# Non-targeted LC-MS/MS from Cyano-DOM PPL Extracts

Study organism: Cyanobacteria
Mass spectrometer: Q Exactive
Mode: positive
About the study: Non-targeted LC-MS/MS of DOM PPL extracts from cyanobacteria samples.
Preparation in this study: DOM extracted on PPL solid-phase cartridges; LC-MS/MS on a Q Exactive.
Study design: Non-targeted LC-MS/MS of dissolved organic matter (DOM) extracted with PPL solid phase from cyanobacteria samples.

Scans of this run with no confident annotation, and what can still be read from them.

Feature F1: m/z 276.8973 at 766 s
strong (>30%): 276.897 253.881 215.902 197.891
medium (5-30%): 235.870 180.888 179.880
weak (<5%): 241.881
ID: Reads as inorganic or metal-containing ion. Confidence 0.80.

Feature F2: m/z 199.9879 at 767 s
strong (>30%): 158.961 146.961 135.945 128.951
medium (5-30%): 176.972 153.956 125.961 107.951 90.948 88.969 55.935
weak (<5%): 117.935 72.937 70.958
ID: Reads as inorganic or metal-containing ion. Confidence 0.80.

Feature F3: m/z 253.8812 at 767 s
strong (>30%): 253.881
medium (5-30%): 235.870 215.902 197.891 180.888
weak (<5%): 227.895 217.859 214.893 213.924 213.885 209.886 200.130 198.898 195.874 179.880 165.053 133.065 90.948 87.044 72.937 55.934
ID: Reads as inorganic or metal-containing ion. Confidence 0.80.
